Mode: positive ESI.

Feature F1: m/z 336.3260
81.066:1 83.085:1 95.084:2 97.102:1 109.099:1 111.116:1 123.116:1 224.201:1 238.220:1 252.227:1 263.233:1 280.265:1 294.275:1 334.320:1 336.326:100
Ion formula probably C22H42NO+. RT 7.9 min.

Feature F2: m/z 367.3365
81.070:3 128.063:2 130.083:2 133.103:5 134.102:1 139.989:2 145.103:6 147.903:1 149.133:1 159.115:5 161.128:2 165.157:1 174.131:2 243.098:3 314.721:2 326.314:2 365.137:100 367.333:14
Composition C27H43+; not identified further. A better scan would help confirm this. Some main peaks are unassigned, so the spectrum may be mixed. RT 7.9 min.

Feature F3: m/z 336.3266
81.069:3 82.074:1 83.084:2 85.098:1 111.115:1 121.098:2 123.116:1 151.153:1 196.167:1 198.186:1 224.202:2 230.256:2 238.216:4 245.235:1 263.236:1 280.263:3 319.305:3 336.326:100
Composition C22H42NO+; not identified further. A better scan would help confirm this. RT 7.9 min.

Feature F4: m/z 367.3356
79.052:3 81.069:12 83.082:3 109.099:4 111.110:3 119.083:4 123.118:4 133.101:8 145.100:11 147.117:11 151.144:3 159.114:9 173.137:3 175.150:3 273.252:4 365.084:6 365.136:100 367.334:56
Composition C27H43+; not identified further. A better scan would help confirm this. RT 7.9 min.

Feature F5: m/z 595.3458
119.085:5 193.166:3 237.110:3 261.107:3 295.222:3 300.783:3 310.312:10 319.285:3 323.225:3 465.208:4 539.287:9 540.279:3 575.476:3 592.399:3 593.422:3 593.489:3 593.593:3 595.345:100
Ion formula probably C30H52NaO10+. Another ion of the same compound would help confirm this. RT 7.9 min.

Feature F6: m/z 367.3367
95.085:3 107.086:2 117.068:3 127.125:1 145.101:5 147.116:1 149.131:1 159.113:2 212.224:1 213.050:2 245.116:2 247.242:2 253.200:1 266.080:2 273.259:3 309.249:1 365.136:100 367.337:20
Composition C27H43+; not identified further. A better scan would help confirm this. Some main peaks are unassigned, so the spectrum may be mixed. RT 7.9 min.

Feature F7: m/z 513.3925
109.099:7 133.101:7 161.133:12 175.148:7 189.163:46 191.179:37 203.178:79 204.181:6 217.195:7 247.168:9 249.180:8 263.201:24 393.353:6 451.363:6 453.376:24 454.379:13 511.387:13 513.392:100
Composition C33H53O4+; not identified further. A better scan would help confirm this. Confidence 0.97. RT 7.9 min.
Peaks: 133.101 = C10H13+ | 189.163 = C14H21+ | 191.179 = C14H23+ | 203.178 = C15H23+ | 247.168 = C16H23O2+ | 454.379 = C31H50O2+• | 513.392 = precursor

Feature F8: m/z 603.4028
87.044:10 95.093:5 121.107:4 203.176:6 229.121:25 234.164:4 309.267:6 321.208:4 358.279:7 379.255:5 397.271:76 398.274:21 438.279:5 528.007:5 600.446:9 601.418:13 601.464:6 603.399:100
Ion formula probably C37H56NaO5+. Another ion of the same compound would help confirm this. Confidence 0.77. RT 8.0 min.
Peaks: 87.044 = C4H7O2+ | 229.121 = C15H17O2+ | 397.271 = C26H37O3+ | 603.399 = precursor

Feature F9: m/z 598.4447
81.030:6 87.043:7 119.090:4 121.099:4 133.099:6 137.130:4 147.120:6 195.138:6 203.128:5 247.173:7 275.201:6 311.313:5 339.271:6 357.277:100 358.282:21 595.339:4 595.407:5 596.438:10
Ion formula probably C37H60NO5+. A better scan would help confirm this. Confidence 0.80. RT 8.0 min.
Peaks: 87.043 = C4H7O2+ | 357.277 = C24H37O2+

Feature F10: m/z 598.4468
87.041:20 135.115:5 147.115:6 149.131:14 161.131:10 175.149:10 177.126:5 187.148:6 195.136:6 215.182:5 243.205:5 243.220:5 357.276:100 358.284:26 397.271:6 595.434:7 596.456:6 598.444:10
Ion formula probably C37H60NO5+. Confidence 0.81. RT 8.0 min.
Peaks: 147.115 = C11H15+ | 149.131 = C11H17+ | 177.126 = C12H17O+ | 187.148 = C14H19+ | 195.136 = C12H19O2+ | 357.276 = C24H37O2+ | 358.284 = C24H38O2+• | 397.271 = C26H37O3+ | 598.444 = precursor

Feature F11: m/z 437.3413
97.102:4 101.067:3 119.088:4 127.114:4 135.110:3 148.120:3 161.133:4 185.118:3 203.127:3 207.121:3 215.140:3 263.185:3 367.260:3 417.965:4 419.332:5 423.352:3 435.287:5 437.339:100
Ion formula probably C30H45O2+. A better scan would help confirm this. RT 8.0 min.

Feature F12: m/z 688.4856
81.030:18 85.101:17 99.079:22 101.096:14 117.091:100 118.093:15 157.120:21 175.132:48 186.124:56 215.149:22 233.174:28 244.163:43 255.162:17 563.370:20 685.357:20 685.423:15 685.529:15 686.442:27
By mass alone: 117.091 C6H13O2+, 101.096 C6H13O+, 85.101 C6H13+. RT 8.0 min.

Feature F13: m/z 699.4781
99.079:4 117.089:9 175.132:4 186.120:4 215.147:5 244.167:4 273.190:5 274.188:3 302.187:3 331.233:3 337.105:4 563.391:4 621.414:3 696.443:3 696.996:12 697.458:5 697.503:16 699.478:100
Ion formula probably C40H68NaO8+. Another ion of the same compound would help confirm this. RT 8.0 min.

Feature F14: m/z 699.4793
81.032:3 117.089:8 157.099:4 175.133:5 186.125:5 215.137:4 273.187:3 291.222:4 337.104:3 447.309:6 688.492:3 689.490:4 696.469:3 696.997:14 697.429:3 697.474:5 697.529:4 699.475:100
Ion formula probably C40H68NaO8+. Another ion of the same compound would help confirm this. RT 8.0 min.

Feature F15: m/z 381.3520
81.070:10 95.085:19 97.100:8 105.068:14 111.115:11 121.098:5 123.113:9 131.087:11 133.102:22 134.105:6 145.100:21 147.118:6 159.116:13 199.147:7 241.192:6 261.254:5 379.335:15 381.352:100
Composition C28H45+; not identified further. A better scan would help confirm this. RT 8.1 min.

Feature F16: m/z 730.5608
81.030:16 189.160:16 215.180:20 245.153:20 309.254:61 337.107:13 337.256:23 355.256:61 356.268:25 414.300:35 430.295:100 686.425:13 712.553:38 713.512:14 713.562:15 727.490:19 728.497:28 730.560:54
Ion formula probably C44H76NO7+. A better scan would help confirm this. RT 8.1 min.

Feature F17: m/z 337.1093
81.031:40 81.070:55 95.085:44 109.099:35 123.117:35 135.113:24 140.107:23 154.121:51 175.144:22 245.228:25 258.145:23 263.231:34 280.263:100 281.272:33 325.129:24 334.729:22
By mass alone: 123.117 C9H15+, 95.085 C7H11+, 81.070 C6H9+. RT 8.1 min.

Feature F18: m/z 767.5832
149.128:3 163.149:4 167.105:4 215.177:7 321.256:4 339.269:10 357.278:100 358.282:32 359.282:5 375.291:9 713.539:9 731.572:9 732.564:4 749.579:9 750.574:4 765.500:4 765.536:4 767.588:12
Composition C48H79O7+; not identified further. A better scan would help confirm this. RT 8.1 min.

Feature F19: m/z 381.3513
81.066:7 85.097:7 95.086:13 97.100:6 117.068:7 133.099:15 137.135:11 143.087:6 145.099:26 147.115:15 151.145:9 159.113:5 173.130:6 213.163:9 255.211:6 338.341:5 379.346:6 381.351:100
Ion formula probably C28H45+. RT 8.1 min.

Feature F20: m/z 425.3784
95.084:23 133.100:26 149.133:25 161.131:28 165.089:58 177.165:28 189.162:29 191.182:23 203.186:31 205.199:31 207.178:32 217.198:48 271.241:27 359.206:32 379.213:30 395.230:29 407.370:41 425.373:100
Composition C30H49O+; not identified further. Some main peaks are unassigned, so the spectrum may be mixed. RT 8.1 min.

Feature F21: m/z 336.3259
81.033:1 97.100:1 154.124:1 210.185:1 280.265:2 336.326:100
Ion formula probably C22H42NO+. RT 8.1 min.

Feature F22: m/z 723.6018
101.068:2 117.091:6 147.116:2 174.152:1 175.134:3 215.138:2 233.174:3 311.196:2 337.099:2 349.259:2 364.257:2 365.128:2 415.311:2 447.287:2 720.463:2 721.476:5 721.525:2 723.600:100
Ion formula probably C44H80N2NaO4+. Another ion of the same compound would help confirm this. RT 8.2 min.

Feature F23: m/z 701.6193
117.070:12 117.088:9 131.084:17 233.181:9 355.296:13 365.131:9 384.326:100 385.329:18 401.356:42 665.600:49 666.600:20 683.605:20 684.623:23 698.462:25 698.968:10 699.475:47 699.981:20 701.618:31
Composition C44H81N2O4+; not identified further. A better scan would help confirm this. RT 8.2 min.

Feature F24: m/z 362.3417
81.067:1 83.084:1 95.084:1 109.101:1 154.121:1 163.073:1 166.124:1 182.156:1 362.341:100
Ion C24H44NO+, likely [M+H]+ of C24H43NO; structure open. RT 8.2 min.

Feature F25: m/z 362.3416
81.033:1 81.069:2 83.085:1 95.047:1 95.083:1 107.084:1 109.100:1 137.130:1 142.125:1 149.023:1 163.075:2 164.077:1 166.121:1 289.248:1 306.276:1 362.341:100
Composition C24H44NO+; not identified further. RT 8.2 min.

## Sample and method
Organism: Homo sapiens
MS platform: maXis
Material: feces
Study: Danone fermentation study
MassIVE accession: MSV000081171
